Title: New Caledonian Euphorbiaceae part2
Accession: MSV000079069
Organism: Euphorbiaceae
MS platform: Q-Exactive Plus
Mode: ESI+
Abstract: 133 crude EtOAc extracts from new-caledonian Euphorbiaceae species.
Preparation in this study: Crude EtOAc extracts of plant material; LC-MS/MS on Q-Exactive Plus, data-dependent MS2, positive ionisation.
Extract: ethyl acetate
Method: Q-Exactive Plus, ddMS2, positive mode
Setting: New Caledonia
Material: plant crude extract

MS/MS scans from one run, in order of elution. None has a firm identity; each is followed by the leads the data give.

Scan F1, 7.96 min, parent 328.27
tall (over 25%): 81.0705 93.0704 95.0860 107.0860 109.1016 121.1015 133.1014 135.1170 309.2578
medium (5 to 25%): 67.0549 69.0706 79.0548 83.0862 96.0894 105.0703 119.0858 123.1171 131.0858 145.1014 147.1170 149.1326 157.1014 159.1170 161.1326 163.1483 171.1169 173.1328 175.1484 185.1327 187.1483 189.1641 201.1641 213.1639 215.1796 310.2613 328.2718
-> Low-mass fragments fit 119.0858 C9H11+, 109.1016 C8H13+, 107.0860 C8H11+, 105.0703 C8H9+, 95.0860 C7H11+, 93.0704 C7H9+, 83.0862 C6H11+, 81.0705 C6H9+, 79.0548 C6H7+, 69.0706 C5H9+, 67.0549 C5H7+.

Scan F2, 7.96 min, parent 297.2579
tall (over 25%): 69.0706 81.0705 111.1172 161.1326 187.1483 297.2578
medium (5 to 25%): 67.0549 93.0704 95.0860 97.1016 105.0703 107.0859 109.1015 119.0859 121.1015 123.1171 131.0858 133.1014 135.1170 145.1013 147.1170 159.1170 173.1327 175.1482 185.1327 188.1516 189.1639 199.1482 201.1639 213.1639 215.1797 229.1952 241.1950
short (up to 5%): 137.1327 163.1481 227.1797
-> Low-mass fragments fit 137.1327 C10H17+, 119.0859 C9H11+, 111.1172 C8H15+, 109.1015 C8H13+, 107.0859 C8H11+, 105.0703 C8H9+, 97.1016 C7H13+, 95.0860 C7H11+, 93.0704 C7H9+, 81.0705 C6H9+, 69.0706 C5H9+, 67.0549 C5H7+.

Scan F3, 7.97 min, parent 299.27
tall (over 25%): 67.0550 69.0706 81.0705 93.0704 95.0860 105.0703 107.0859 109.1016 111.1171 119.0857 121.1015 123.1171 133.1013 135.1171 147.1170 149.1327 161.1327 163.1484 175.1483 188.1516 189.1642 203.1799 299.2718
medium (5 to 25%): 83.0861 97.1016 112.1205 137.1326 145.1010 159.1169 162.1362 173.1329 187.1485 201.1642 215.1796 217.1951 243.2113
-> Low-mass fragments fit 137.1326 C10H17+, 111.1171 C8H15+, 109.1016 C8H13+, 107.0859 C8H11+, 97.1016 C7H13+, 95.0860 C7H11+, 93.0704 C7H9+, 83.0861 C6H11+, 81.0705 C6H9+, 69.0706 C5H9+, 67.0550 C5H7+.

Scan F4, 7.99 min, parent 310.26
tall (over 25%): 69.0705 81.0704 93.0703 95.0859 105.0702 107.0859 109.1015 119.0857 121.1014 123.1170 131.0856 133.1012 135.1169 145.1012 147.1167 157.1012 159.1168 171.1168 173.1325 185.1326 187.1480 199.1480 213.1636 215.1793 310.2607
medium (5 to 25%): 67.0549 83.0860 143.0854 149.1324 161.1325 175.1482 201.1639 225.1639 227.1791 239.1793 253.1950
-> Low-mass fragments fit 109.1015 C8H13+, 107.0859 C8H11+, 105.0702 C8H9+, 95.0859 C7H11+, 93.0703 C7H9+, 83.0860 C6H11+, 81.0704 C6H9+, 69.0705 C5H9+, 67.0549 C5H7+.

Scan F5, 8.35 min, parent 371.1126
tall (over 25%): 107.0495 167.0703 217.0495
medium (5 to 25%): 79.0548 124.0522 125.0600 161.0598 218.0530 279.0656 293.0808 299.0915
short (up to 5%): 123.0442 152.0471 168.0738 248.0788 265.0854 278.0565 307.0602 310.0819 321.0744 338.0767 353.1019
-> Low-mass fragments fit 125.0600 C7H9O2+, 107.0495 C7H7O+, 79.0548 C6H7+.

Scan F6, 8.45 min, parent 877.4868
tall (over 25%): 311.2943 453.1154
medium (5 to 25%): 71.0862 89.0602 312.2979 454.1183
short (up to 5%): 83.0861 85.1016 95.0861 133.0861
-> Low-mass fragments fit 89.0602 C4H9O2+, 71.0862 C5H11+.

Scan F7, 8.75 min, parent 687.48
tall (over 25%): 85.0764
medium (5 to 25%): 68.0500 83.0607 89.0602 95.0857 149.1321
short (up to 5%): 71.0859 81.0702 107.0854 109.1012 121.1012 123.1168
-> Low-mass fragments fit 95.0857 C7H11+, 89.0602 C4H9O2+, 85.0764 C4H9N2+, 83.0607 C4H7N2+, 68.0500 C4H6N+.

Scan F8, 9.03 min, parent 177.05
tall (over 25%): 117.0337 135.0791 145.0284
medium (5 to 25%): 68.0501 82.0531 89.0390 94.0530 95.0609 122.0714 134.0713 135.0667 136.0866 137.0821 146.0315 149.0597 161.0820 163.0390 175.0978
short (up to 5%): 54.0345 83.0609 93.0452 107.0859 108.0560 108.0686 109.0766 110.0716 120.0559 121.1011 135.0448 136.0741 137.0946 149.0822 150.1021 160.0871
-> Low-mass fragments fit 122.0714 C6H8N3+, 89.0390 C7H5+.

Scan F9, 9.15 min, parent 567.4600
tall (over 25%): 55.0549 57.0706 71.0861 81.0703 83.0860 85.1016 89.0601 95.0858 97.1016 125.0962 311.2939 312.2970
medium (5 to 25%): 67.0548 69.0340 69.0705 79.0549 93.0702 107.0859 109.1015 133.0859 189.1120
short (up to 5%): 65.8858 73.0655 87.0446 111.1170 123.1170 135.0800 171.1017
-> Low-mass fragments fit 125.0962 C8H13O+, 109.1015 C8H13+, 107.0859 C8H11+, 97.1016 C7H13+, 95.0858 C7H11+, 93.0702 C7H9+, 89.0601 C4H9O2+, 85.1016 C6H13+, 83.0860 C6H11+, 81.0703 C6H9+, 79.0549 C6H7+, 71.0861 C5H11+, 69.0705 C5H9+, 69.0340 C4H5O+, 67.0548 C5H7+, 57.0706 C4H9+, 55.0549 C4H7+.

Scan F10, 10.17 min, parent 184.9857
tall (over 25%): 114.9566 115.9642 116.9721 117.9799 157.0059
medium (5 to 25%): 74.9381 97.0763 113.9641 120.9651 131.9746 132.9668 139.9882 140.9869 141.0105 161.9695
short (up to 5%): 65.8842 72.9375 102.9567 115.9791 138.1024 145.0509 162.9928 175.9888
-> Likely inorganic or metal-containing ion. Confidence 0.80.
